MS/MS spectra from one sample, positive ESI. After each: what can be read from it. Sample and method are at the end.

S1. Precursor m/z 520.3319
{"peak_list": [[503.2955, 105], [371.2333, 65], [363.0201, 53], [221.1390, 123, "C13H19NO2+•"], [205.0374, 53], [199.1702, 61], [197.0954, 55, "C14H13O+"], [177.1114, 299, "C8H17O4+ (*CCOCCOCCOCCO)"], [175.1023, 63], [150.0616, 59], [134.0837, 74], [133.0845, 999, "C6H13O3+ (*CCOCCOCCO)"], [89.0597, 429, "C4H9O2+ (*CCOCCO)"], [87.0270, 58]]}
-> [M+NH4]+ of C22H46O12, probably undecaethylene glycol, OCCOCCOCCOCCOCCOCCOCCOCCOCCOCCOCCO. Likely class: Organooxygen compounds. A better scan would help confirm this. Estimated probability 0.90. tR 3.2 min.
Ranked candidates for C22H46O12 [M+NH4]+: undecaethylene glycol, OCCOCCOCCOCCOCCOCCOCCOCCOCCOCCOCCO (0.90) | none of these (0.10)

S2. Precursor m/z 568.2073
{"peak_list": [[382.1422, 106, "C17H24N3O5S+"], [376.0929, 79], [365.1181, 126], [334.0916, 122], [333.0909, 646, "C12H17N2O9+"], [305.0977, 69], [259.0710, 306], [249.0869, 142, "C12H13N2O4+"], [248.1391, 168, "C13H18N3O2+"], [247.0737, 71], [241.0598, 99], [233.0925, 91], [223.1068, 200, "C11H15N2O3+"], [217.0648, 63], [206.0826, 249], [201.0645, 346], [200.0354, 155], [187.0541, 82], [178.0858, 335, "C10H12NO2+"], [173.0692, 137, "C8H7N5+•"], [160.0424, 550, "C6H10NO2S+"], [146.0607, 65], [143.0798, 221], [115.0856, 235, "C5H11N2O+"], [107.0672, 99], [106.0645, 999, "C7H8N+"], [100.0753, 135, "C5H10NO+"], [99.0906, 203, "C5H11N2+"]]}
-> Best ion formula, uncertain: C24H34N5O9S+. Estimated probability 0.55. tR 3.4 min.

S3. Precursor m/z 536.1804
{"peak_list": [[351.1175, 42], [350.1135, 152], [334.0966, 22], [333.0903, 64], [307.1148, 24], [305.1208, 37], [304.1145, 91], [259.0710, 70], [218.0905, 93, "C11H12N3O2+"], [213.0667, 57], [201.0697, 47, "C16H9+"], [189.0724, 26], [177.0638, 24], [175.0870, 39], [174.0578, 263, "C7H12NO2S+"], [173.0690, 70], [160.0426, 332, "C6H10NO2S+"], [147.0920, 66, "C9H11N2+"], [146.0597, 60, "C9H8NO+"], [144.0867, 33], [143.0810, 999, "C6H11N2O2+"], [143.0486, 33], [133.0306, 31], [132.0436, 49, "C8H6NO+"], [128.0526, 87, "C6H10NS+"], [115.0497, 50, "C4H7N2O2+"], [114.0344, 30], [106.0621, 54]]}
-> [M+H]+ of C23H29N5O8S; a weak lead is CCN1CCN(C(=O)NC(C(=O)NC(C(=O)O)C2NC(C(=O)O)C(C)(C)S2)c2ccccc2)C(=O)C1=O or something close to it. Likely class: Carboxylic acids and derivatives. Estimated probability 0.68. tR 3.6 min.
Ranked candidates for C23H29N5O8S [M+H]+: CCN1CCN(C(=O)NC(C(=O)NC(C(=O)O)C2NC(C(=O)O)C(C)(C)S2)c2ccccc2)C(=O)C1=O (0.68) | none of these (0.32)

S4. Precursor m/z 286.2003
{"peak_list": [[286.1977, 56, "precursor"], [227.1308, 118], [217.0456, 46], [216.9635, 41], [216.0861, 44], [199.0293, 40], [159.0793, 61], [144.0973, 165], [85.0271, 999, "C4H5O2+"]]}
-> The ion is C15H28NO4+. A better scan would help confirm this. Estimated probability 0.97. tR 3.7 min.

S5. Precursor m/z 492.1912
{"peak_list": [[385.6558, 42], [351.1204, 130], [350.1166, 466], [307.1117, 72], [304.1135, 187, "C20H18NS+"], [301.0944, 47], [261.1071, 74, "C10H17N2O6+"], [223.9083, 44], [219.0954, 69], [218.0918, 285, "C11H12N3O2+"], [205.0397, 49], [200.0983, 42], [189.0706, 66], [176.0663, 42], [175.0618, 205], [174.0588, 710], [164.0489, 48], [160.0447, 61], [147.0899, 180], [144.0858, 139], [143.0801, 999, "C6H11N2O2+ (*N1CCN(CC)C(=O)C1=O)"], [133.0856, 76], [132.0805, 98, "C9H10N+"], [132.0442, 89, "C8H6NO+"], [128.0540, 406], [128.0299, 48], [115.0504, 42, "C4H7N2O2+"], [100.0386, 63, "C4H6NO2+"]]}
-> [M+H]+ of C22H29N5O6S, probably CCN1CCN(C(=O)NC(C(=O)NCC2NC(C(=O)O)C(C)(C)S2)c2ccccc2)C(=O)C1=O. Likely class: Carboxylic acids and derivatives. Estimated probability 0.74. tR 3.7 min.
Ranked candidates for C22H29N5O6S [M+H]+: CCN1CCN(C(=O)NC(C(=O)NCC2NC(C(=O)O)C(C)(C)S2)c2ccccc2)C(=O)C1=O (0.74) | none of these (0.26)

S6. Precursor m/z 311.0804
{"peak_list": [[311.0803, 112, "precursor"], [245.1035, 115, "C12H13N4O2+"], [236.0336, 21], [230.0812, 69], [218.0224, 105, "C6H8N3O4S+ (*S(=O)(=O)Nc1cc(OC)nc(OC)n1)"], [173.0576, 126, "C9H7N3O+•"], [157.0781, 86], [157.0471, 38], [157.0163, 25], [156.0764, 999, "C6H10N3O2+ (*Nc1cc(OC)nc(OC)n1)"], [156.0114, 306, "C6H6NO2S+ (*S(=O)(=O)c1ccc(N)cc1)"], [155.0674, 62], [154.0603, 116, "C6H8N3O2+ (*Nc1cc(OC)nc(OC)n1)"], [141.0515, 48], [127.0498, 28], [110.0582, 23], [108.0438, 410, "C6H6NO+"], [92.0490, 74, "C6H6N+ (*c1ccc(N)cc1)"]]}
-> [M+H]+ of C12H14N4O4S, probably Sulfadimethoxine, COc1cc(NS(=O)(=O)c2ccc(N)cc2)nc(OC)n1. Likely class: Benzene and substituted derivatives. Estimated probability 0.78. tR 3.8 min.
Ranked candidates for C12H14N4O4S [M+H]+: Sulfadimethoxine, COc1cc(NS(=O)(=O)c2ccc(N)cc2)nc(OC)n1 (0.78) | sulphamoprine, COc1cc(OC)nc(NS(=O)(=O)c2ccc(N)cc2)n1 (0.09) | Sulfadoxine, COc1ncnc(NS(=O)(=O)c2ccc(N)cc2)c1OC (0.05) | none of these (0.08)

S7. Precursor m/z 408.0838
{"peak_list": [[306.0353, 58, "C11H13ClNO7+"], [305.0433, 35], [304.0374, 276, "C15H11ClNO4+"], [288.0235, 299], [287.0316, 168], [286.0261, 999, "C15H9ClNO3+"], [260.0281, 96], [259.0331, 43], [258.0315, 306, "C14H9ClNO2+"], [230.0348, 54, "C13H9ClNO+"]]}
-> Tentatively CCOC(=O)c1c(COCC(=O)O)nc(C)c(C(=O)O)c1-c1ccccc1Cl (C19H18ClNO7, [M+H]+). Likely class: Benzene and substituted derivatives. Estimated probability 0.50. tR 3.8 min.
Ranked candidates for C19H18ClNO7 [M+H]+: CCOC(=O)c1c(COCC(=O)O)nc(C)c(C(=O)O)c1-c1ccccc1Cl (0.50) | none of these (0.50)

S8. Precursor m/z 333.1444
{"peak_list": [[283.1067, 208, "C16H15N2O3+"], [256.1177, 174], [255.1124, 999, "C15H15N2O2+"], [253.1942, 84], [242.0985, 110], [241.0948, 705], [240.0866, 130, "C11H14NO5+"], [227.1812, 94], [227.1155, 273, "C11H17NO4+•"], [226.0705, 166, "C10H12NO5+"], [215.1169, 169, "C13H15N2O+"], [214.1050, 84], [213.1063, 112], [212.0918, 309, "C10H14NO4+"], [211.0901, 99], [210.0932, 144], [208.9955, 118], [190.0874, 146], [184.1174, 88], [174.0915, 241, "C11H12NO+"], [170.0931, 105], [162.9860, 94], [148.0747, 107, "C9H10NO+"], [146.0916, 104], [145.0972, 123, "C6H13N2O2+"], [138.0558, 84], [133.0995, 103], [98.9749, 126]]}
-> Best ion formula, uncertain: C17H21N2O5+. Estimated probability 0.53. tR 3.9 min.

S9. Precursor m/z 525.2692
{"peak_list": [[332.2318, 101, "C21H32O3+•"], [331.2216, 448], [320.2273, 109], [319.2346, 150], [319.2166, 148], [319.1907, 101, "C19H27O4+"], [314.2140, 114], [313.2152, 591, "C21H29O2+"], [302.2137, 145], [301.2157, 999, "C20H29O2+"], [296.2070, 128], [295.2050, 628, "C21H27O+"], [283.2032, 406, "C20H27O+"], [277.1906, 110], [267.2018, 110], [255.2058, 139], [254.1983, 115], [253.1941, 366, "C19H25+"], [231.1422, 100], [227.1796, 178, "C17H23+"], [187.1128, 114], [183.1179, 97], [171.1120, 115], [161.1301, 115], [157.1008, 115, "C12H13+"], [147.1157, 89, "C11H15+"], [145.1010, 97, "C11H13+"], [141.0213, 97]]}
-> Likely formula C27H40O10 ([M+H]+, ion C27H41O10+). Likely class: Steroids and steroid derivatives. A better scan would help confirm this. Estimated probability 0.83. tR 4.1 min.
Ranked candidates: CC12CC(=O)C3C(CCC4CC(OC5OC(C(=O)O)C(O)C(O)C5O)CCC43C)C1CCC2C(=O)CO as [M+H]+ (0.14) | Cortolone-3-glucuronide, CC12CC(OC3OC(C(=O)O)C(O)C(O)C3O)CCC1CCC1C2C(=O)CC2(C)C1CCC2(O)C(O)CO as [M+H-H2O]+ (0.09) | CC12CC(=O)C3C(CCC4CC(O)CCC43C)C1CCC2C(=O)COC1OC(C(=O)O)C(O)C(O)C1O as [M+H]+ (0.08) | none of these (0.69)

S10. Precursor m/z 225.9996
{"peak_list": [[207.9877, 36], [181.9891, 138], [180.9962, 140], [179.9927, 999, "C8H6NS2+"], [168.9825, 21], [167.9854, 23], [166.9852, 178, "C7H5NS2+•"], [136.0206, 432, "C7H6NS+ (*c1nc2ccccc2s1)"], [123.0170, 35], [109.0098, 57, "C6H5S+"], [104.0526, 27]]}
-> [M+H]+ of C9H7NO2S2, probably 2-(1,3-benzothiazol-2-ylsulfanyl)acetic acid, O=C(O)CSc1nc2ccccc2s1. Likely class: Benzothiazoles. Estimated probability 0.74. tR 4.2 min.
Ranked candidates for C9H7NO2S2 [M+H]+: 2-(1,3-benzothiazol-2-ylsulfanyl)acetic acid, O=C(O)CSc1nc2ccccc2s1 (0.74) | none of these (0.26)

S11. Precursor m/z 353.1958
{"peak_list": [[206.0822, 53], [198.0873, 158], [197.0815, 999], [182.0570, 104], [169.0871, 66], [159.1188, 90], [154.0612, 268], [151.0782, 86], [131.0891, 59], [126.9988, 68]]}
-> Tentative formulas, best first: C20H25N4O2+ 0.09. tR 4.3 min.

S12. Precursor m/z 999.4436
{"peak_list": [[967.4136, 96, "C48H63N4O17+"], [792.3903, 250], [791.3865, 589], [400.1685, 241], [399.1652, 999], [315.1951, 206, "C20H27O3+"], [297.1848, 211, "C20H25O2+"], [231.1367, 90, "C15H19O2+"], [219.1376, 117, "C14H19O2+"], [209.1171, 254, "C12H17O3+"], [203.1409, 88], [201.1269, 91, "C14H17O+"], [193.1218, 96, "C12H17O2+"], [191.1060, 347, "C12H15O2+"], [179.1058, 419, "C11H15O2+"], [175.1118, 130, "C12H15O+"], [173.0959, 151, "C12H13O+"], [165.1273, 102, "C11H17O+"], [163.1112, 510, "C11H15O+"], [161.0960, 144, "C11H13O+"], [153.0904, 185, "C9H13O2+"], [151.0747, 903, "C9H11O2+"], [147.1159, 102, "C11H15+"], [137.0946, 106], [135.0797, 125, "C9H11O+"], [123.0793, 200, "C8H11O+"], [107.0845, 120, "C8H11+"], [101.1068, 160, "C5H13N2+"]]}
-> [M+H]+ of C49H66N4O18; a weak lead is COC1C=COC2(C)Oc3c(C)c(O)c4c(O)c(c(C=NN5CCN(C)CC5)c(OC5OC(C(=O)O)C(O)C(O)C5O)c4c3C2=O)NC(=O)C(C)=CC=CC(C)C(O)C(C)C(O)C(C)C(OC(C)=O)C1C or something close to it. Likely class: Naphthofurans. Estimated probability 0.52. tR 4.4 min.
Ranked candidates for C49H66N4O18 [M+H]+: COC1C=COC2(C)Oc3c(C)c(O)c4c(OC5OC(C(=O)O)C(O)C(O)C5O)c(c(C=NN5CCN(C)CC5)c(O)c4c3C2=O)NC(=O)C(C)=CC=CC(C)C(O)C(C)C(O)C(C)C(OC(C)=O)C1C (0.10) | COC1C=COC2(C)Oc3c(C)c(OC4OC(C(=O)O)C(O)C(O)C4O)c4c(O)c(c(C=NN5CCN(C)CC5)c(O)c4c3C2=O)NC(=O)C(C)=CC=CC(C)C(O)C(C)C(O)C(C)C(OC(C)=O)C1C (0.04) | COC1C=COC2(C)Oc3c(C)c(O)c4c(O)c(c(C=NN5CCN(C)CC5)c(OC5OC(C(=O)O)C(O)C(O)C5O)c4c3C2=O)NC(=O)C(C)=CC=CC(C)C(O)C(C)C(O)C(C)C(OC(C)=O)C1C (0.03) | COC1C=COC2(C)Oc3c(C)c(O)c4c(O)c(c(C=NN5CCN(C)CC5)c(O)c4c3C2=O)NC(=O)C(C)=CC=CC(C)C(O)C(C)C(OC2OC(C(=O)O)C(O)C(O)C2O)C(C)C(OC(C)=O)C1C (in silico) (0.03) | none of these (0.80)

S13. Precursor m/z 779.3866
{"peak_list": [[748.3723, 99], [747.3633, 175], [626.2983, 48], [625.2881, 125, "C34H43NO10+•"], [416.1640, 184], [415.1626, 783, "C25H23N2O4+"], [399.1609, 179], [398.1558, 585], [397.1493, 999], [397.1007, 73], [380.1230, 293, "C20H18N3O5+"], [300.0721, 99], [299.0666, 108, "C15H11N2O5+"], [297.0527, 61], [191.1046, 135, "C10H13N3O+•"], [179.1054, 83, "C11H15O2+"], [173.0950, 61, "C12H13O+"], [163.1118, 104, "C11H15O+"], [161.0936, 65], [151.0749, 305, "C9H11O2+"], [145.0989, 55], [123.0799, 153, "C8H11O+"], [114.1012, 72, "C5H12N3+"], [101.1069, 401, "C5H13N2+ (*N1CCN(C)CC1)"], [99.0906, 273, "C5H11N2+ (*N1CCN(C)CC1)"], [98.0837, 375], [97.0750, 314, "C5H9N2+"], [95.0476, 93]]}
-> [M+H]+ of C41H54N4O11, probably COC1C=COC2(C)Oc3c(C)c(O)c4c(c3C2=O)C(=O)C(C=NN2CCN(C)CC2)=C(NC(=O)C(C)=CC=CC(C)C(O)C(C)C(O)C(C)C(O)C1C)C4=O. Estimated probability 0.72. tR 4.5 min.
Ranked candidates for C41H54N4O11 [M+H]+: COC1C=COC2(C)Oc3c(C)c(O)c4c(c3C2=O)C(=O)C(C=NN2CCN(C)CC2)=C(NC(=O)C(C)=CC=CC(C)C(O)C(C)C(O)C(C)C(O)C1C)C4=O (0.72) | none of these (0.28)

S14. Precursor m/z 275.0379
{"peak_list": [[240.0651, 25], [205.0999, 65, "C16H13+"], [198.9757, 22], [196.9921, 26], [162.0223, 41], [161.9751, 21], [160.9727, 649], [159.9801, 102], [158.9752, 999, "C7H5Cl2+"], [141.0529, 22], [129.0668, 92], [128.0608, 86], [124.9960, 55], [123.0004, 40]]}
-> Best ion formula, uncertain: C16H13Cl2+. Estimated probability 0.65. tR 4.7 min.

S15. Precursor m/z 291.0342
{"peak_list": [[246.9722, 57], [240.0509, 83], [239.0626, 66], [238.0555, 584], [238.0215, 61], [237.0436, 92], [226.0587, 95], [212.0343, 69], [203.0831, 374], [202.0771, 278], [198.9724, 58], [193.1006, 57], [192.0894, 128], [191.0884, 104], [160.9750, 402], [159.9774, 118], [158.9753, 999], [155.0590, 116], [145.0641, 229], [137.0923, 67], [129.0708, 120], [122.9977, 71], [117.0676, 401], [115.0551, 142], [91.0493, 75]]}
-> Tentative formulas, best first: C8H11ClF3N2O4+ 1.00. Top candidate: [M+H]+ of C8H10ClF3N2O4. If C8H11ClF3N2O4+: main product ions: 246.9722 C5H3ClF3N2O4+, 239.0626 C8H10F3N2O3+, 237.0436 C8H11ClFN2O3+, 129.0708 C7H10FO+, 115.0551 C6H8FO+, 91.0493 C2H7N2O2+. tR 4.7 min.

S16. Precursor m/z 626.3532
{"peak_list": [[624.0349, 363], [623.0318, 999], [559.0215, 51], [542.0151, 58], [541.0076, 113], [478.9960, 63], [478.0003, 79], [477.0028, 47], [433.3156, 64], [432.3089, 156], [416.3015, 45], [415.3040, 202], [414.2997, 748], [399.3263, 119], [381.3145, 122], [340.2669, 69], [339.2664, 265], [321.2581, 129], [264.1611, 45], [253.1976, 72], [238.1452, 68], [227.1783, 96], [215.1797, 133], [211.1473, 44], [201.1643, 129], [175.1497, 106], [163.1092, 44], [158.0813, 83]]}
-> The ion is C32H52NO11+. A better scan would help confirm this. tR 4.8 min.

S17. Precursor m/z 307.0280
{"peak_list": [[263.0191, 25], [261.0245, 52], [249.0072, 63], [247.0083, 76], [228.0511, 79], [227.0554, 47], [226.0541, 182, "C15H11Cl+•"], [225.0441, 27], [219.0798, 35], [218.0678, 23], [214.0348, 183], [213.0413, 144], [212.0381, 999, "C14H9Cl+•"], [191.0841, 198, "C15H11+"], [184.9687, 36], [182.9775, 35], [158.9757, 67, "C7H5Cl2+"], [149.0221, 109], [115.0528, 37]]}
-> Likely formula C16H12Cl2O2 ([M+H]+, ion C16H13Cl2O2+). Estimated probability 0.87. tR 4.8 min.

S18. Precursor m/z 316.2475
{"peak_list": [[316.2486, 543, "precursor"], [258.1771, 63], [257.1715, 469], [257.1422, 48], [240.1276, 45], [237.1016, 44], [233.0741, 49], [226.1089, 57], [188.0713, 63], [173.1555, 45], [171.0862, 47], [144.1027, 246], [134.9973, 51], [134.9611, 47], [129.0790, 138], [105.0331, 46, "C7H5O+"], [98.9770, 72], [95.0829, 53], [86.0327, 92], [85.0278, 999, "C4H5O2+"], [84.0790, 49]]}
-> The ion is C17H34NO4+. Likely class: Fatty Acyls. A better scan would help confirm this. Estimated probability 0.98. tR 4.9 min.

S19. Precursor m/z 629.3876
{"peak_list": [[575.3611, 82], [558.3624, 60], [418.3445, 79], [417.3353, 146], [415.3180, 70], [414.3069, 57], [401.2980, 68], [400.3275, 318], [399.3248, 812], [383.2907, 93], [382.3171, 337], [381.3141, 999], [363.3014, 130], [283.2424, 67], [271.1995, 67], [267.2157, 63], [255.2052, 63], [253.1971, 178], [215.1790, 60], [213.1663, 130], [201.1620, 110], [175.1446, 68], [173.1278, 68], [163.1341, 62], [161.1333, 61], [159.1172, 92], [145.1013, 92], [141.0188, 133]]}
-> The ion is C33H57O11+. A better scan would help confirm this. tR 4.9 min.

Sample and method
Species: Homo sapiens
Acquired on: maXis
Study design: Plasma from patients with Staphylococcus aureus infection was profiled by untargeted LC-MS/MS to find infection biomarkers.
Sample: material: plasma
Dataset: S aureus infection biomarkers
